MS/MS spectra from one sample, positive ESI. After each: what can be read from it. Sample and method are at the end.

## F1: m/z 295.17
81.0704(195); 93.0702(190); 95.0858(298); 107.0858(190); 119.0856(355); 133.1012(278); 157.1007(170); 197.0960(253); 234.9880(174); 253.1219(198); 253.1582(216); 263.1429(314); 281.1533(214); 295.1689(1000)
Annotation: Low-mass fragments fit 119.0856 C9H11+, 107.0858 C8H11+, 95.0858 C7H11+, 93.0702 C7H9+, 81.0704 C6H9+. No confident formula. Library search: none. tR 3.8 min.

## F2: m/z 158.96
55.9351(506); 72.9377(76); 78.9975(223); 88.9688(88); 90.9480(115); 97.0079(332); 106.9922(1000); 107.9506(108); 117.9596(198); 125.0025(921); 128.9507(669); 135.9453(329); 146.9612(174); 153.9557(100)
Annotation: Likely inorganic or metal-containing ion. (p = 0.80). tR 3.8 min.

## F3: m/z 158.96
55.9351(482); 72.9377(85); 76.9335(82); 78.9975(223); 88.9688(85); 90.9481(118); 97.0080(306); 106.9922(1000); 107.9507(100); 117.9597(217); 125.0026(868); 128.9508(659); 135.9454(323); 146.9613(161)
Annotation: Likely inorganic or metal-containing ion. (p = 0.80). tR 3.9 min.

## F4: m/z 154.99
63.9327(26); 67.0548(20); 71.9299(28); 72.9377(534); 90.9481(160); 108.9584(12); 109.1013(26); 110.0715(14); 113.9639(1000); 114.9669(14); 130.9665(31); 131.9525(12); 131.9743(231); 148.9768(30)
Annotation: Likely inorganic or metal-containing ion. (p = 0.80). tR 3.9 min.

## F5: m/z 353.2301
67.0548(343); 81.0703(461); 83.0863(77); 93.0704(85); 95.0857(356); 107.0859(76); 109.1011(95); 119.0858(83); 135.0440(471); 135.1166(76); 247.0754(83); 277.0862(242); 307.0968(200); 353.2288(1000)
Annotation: Low-mass fragments fit 119.0858 C9H11+, 109.1011 C8H13+, 107.0859 C8H11+, 95.0857 C7H11+, 93.0704 C7H9+, 83.0863 C6H11+, 81.0703 C6H9+, 67.0548 C5H7+. No confident formula. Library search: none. tR 3.8 min.

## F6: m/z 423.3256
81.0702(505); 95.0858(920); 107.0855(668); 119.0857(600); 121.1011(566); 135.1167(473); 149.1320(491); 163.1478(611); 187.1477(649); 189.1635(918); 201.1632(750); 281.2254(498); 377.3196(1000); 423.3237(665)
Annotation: Low-mass fragments fit 119.0857 C9H11+, 107.0855 C8H11+, 95.0858 C7H11+, 81.0702 C6H9+. No confident formula. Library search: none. tR 3.8 min.

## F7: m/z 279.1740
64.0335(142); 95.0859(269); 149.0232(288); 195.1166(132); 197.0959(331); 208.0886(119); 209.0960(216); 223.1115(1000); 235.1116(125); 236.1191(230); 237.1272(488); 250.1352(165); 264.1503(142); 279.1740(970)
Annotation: Low-mass fragments fit 95.0859 C7H11+. No confident formula. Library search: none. tR 3.8 min.

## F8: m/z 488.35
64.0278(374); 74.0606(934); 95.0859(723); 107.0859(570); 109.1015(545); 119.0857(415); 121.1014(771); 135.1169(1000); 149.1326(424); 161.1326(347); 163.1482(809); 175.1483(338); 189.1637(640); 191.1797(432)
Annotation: Low-mass fragments fit 163.1482 C12H19+, 161.1326 C12H17+, 149.1326 C11H17+, 119.0857 C9H11+, 109.1015 C8H13+, 107.0859 C8H11+, 95.0859 C7H11+, 74.0606 C3H8NO+. No confident formula. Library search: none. tR 3.9 min.

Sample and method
Organism or sample type: Euphorbiaceae
Mass spectrometer: Q-Exactive Plus
Preparation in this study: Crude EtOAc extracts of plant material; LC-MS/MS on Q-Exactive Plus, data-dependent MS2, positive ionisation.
Sample: material: plant crude extract; method: Q-Exactive Plus, ddMS2, positive mode; setting: New Caledonia; extract: ethyl acetate
Project: New Caledonian Euphorbiaceae part2
Accession: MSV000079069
